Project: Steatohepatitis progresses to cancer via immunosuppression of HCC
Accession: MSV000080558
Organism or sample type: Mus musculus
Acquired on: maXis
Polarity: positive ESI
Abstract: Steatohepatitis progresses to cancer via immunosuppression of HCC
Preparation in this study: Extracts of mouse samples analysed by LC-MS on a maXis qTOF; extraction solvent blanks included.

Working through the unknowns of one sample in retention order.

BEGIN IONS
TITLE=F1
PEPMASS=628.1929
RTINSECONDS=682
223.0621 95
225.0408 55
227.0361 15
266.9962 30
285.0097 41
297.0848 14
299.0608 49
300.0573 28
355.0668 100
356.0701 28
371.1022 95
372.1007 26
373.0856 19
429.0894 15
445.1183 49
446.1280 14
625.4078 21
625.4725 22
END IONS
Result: Likely siloxane background ion.

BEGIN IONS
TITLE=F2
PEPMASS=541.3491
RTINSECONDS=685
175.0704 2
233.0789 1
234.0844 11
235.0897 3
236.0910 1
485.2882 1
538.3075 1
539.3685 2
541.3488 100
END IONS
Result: Tentative composition C31H50NaO6+.
Peak assignments: m/z 541.3488 C31H50NaO6+ (precursor); m/z 485.2882 C27H42NaO6+ loss of C4H8; m/z 234.0844 C11H15NaO4+•

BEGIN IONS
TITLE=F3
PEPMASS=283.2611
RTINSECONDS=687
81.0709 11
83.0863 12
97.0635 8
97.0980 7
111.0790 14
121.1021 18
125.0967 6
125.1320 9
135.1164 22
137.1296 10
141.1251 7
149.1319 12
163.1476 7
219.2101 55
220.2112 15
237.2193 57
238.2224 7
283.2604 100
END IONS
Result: Ion C18H35O2+, likely [M+H]+ of C18H34O2; structure open.
Peak assignments: m/z 283.2604 C18H35O2+ (precursor); m/z 237.2193 C16H29O+ loss of C2H6O; m/z 219.2101 C16H27+ loss of C2H8O2; m/z 149.1319 C11H17+; m/z 135.1164 C10H15+; m/z 125.1320 C9H17+; m/z 125.0967 C8H13O+; m/z 111.0790 C7H11O+; m/z 97.0635 C6H9O+; m/z 83.0863 C6H11+

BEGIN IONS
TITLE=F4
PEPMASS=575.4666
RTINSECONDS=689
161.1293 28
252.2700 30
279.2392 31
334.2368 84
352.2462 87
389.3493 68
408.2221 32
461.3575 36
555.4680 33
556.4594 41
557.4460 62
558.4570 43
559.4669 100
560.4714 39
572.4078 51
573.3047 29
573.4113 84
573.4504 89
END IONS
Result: Tentative composition C36H63O5+. This scan alone may not settle the call. Some main peaks are unassigned, so the spectrum may be mixed.

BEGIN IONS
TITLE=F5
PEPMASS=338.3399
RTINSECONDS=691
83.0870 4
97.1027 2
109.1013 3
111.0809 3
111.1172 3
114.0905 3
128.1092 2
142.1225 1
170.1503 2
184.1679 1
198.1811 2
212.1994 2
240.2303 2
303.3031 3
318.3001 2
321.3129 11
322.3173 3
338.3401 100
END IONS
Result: Probably FA 22:1 amide, C22H43NO, as [M+H]+.
Peak assignments: m/z 338.3401 C22H44NO+ (precursor); m/z 321.3129 C22H41O+ loss of NH3; m/z 303.3031 C22H39+ loss of H2O + NH3; m/z 240.2303 C15H30NO+ loss of C7H14; m/z 212.1994 C13H26NO+; m/z 184.1679 C11H22NO+; m/z 142.1225 C8H16NO+; m/z 114.0905 C6H12NO+; m/z 111.1172 C8H15+; m/z 111.0809 C7H11O+; m/z 109.1013 C8H13+

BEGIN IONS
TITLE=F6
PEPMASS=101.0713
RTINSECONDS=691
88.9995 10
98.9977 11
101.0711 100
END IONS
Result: Tentative composition C4H9N2O+. This scan alone may not settle the call.

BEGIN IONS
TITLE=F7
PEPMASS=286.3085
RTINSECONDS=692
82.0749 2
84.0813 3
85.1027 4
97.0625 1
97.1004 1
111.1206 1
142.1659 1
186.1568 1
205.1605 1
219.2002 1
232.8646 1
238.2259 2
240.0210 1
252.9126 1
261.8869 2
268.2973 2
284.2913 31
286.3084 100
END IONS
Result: Composition C18H40NO+; not identified further.

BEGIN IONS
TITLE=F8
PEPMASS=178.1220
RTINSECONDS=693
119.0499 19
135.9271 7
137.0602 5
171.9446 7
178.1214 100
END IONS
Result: Composition C11H16NO+; not identified further.

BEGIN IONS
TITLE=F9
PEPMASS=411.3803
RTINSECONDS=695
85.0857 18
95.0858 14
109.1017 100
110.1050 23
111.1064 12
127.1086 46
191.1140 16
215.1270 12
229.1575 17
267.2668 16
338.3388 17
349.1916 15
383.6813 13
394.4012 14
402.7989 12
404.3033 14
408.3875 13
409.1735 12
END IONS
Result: Tentative composition C26H51O3+. Some main peaks are unassigned, so the spectrum may be mixed.

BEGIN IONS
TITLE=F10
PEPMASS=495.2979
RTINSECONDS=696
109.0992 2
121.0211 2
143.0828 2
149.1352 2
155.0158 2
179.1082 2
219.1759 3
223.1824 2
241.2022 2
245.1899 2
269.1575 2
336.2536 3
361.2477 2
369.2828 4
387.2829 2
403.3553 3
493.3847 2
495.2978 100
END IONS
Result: Composition C29H45NaO3P+; not identified further. Another ion of the same compound would help confirm this.

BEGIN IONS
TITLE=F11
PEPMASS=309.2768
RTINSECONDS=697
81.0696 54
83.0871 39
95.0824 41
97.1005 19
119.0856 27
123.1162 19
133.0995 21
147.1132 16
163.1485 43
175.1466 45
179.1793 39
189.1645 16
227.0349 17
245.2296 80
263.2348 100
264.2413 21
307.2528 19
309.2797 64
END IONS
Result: Probably FA 18:2 ethyl ester, C20H36O2, as [M+H]+. Some main peaks are unassigned, so the spectrum may be mixed.

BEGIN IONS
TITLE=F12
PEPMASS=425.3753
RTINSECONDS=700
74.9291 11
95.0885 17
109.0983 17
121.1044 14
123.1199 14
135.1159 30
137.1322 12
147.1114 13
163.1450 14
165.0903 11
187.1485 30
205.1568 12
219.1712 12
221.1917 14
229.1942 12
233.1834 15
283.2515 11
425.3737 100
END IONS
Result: Composition C30H49O+; not identified further.

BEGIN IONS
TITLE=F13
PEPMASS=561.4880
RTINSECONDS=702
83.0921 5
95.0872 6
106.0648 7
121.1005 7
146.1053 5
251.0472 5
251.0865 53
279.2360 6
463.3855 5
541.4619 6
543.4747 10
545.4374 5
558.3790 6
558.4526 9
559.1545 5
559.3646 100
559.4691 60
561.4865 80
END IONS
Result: Tentative composition C36H65O4+. This scan alone may not settle the call.

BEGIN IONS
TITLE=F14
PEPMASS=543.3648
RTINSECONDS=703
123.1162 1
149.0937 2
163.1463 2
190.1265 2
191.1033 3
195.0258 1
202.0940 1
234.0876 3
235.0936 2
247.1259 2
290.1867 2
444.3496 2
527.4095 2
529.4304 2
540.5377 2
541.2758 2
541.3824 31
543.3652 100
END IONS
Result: Tentative composition C31H52NaO6+. This scan alone may not settle the call.

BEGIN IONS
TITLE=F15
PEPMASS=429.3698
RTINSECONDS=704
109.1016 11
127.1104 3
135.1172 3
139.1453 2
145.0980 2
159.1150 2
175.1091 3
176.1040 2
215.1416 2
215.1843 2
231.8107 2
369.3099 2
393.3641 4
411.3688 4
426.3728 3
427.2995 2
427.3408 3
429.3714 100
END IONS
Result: Tentative composition C29H49O2+.

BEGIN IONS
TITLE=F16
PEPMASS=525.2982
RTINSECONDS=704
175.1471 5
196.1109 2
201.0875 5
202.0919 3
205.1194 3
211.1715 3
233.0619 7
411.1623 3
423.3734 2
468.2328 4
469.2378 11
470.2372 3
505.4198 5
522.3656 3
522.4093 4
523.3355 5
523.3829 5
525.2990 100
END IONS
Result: Neutral losses: C4H8 to 469.2378.

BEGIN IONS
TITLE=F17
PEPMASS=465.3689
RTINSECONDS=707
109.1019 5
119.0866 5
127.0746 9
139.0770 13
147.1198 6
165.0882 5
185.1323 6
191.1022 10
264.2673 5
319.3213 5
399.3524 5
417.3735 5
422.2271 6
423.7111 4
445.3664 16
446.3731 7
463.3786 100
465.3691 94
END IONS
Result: Tentative composition C30H50NaO2+. Some main peaks are unassigned, so the spectrum may be mixed.

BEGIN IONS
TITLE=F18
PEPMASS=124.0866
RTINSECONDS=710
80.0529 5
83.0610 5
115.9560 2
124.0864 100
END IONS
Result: Composition C6H10N3+; not identified further. This scan alone may not settle the call.

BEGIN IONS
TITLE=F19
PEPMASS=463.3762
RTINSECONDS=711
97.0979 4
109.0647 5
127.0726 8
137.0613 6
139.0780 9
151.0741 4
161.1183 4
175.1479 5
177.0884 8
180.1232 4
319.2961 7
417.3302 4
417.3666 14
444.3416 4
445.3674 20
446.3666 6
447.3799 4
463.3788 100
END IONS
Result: Tentative composition C29H51O4+.

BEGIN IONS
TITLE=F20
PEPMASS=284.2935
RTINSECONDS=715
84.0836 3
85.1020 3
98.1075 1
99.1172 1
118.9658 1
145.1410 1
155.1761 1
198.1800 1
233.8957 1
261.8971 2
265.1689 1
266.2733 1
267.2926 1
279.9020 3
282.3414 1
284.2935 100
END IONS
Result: Ion C18H38NO+, likely [M+H]+ of C18H37NO; structure open.

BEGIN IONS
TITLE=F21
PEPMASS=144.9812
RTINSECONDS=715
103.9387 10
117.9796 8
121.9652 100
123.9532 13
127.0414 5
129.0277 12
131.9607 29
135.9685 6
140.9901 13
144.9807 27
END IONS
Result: Tentative composition C5H2N2NaS+. This scan alone may not settle the call. Some main peaks are unassigned, so the spectrum may be mixed.

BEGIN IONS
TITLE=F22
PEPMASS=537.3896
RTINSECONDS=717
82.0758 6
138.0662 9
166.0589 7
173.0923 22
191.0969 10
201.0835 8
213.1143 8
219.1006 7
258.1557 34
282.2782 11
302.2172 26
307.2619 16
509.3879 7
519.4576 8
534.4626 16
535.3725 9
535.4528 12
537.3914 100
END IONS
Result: Tentative composition C33H54NaO4+. Another ion of the same compound would help confirm this.

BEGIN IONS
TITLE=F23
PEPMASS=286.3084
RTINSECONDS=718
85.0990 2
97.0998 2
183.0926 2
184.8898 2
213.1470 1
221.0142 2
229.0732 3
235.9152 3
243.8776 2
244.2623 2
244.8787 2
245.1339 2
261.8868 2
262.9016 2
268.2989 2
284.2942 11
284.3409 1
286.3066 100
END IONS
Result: Candidate ion formulas, none certain: C18H40NO+, score 0.21. Neutral losses: H2O to 268.2989, C3H6 to 244.2623.

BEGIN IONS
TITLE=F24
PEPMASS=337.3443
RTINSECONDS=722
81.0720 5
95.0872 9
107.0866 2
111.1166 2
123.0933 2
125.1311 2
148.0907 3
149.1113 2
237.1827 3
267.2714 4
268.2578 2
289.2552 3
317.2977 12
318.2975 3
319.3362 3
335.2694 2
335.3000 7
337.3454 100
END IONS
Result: Fragments with one fitting formula: 125.1311 C9H17+, 111.1166 C8H15+.

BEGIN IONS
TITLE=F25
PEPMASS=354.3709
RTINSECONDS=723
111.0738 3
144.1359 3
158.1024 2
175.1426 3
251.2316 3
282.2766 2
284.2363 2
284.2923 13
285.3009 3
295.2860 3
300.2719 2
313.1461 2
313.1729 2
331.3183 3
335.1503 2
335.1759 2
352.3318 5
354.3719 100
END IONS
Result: Tentative composition C23H48NO+.
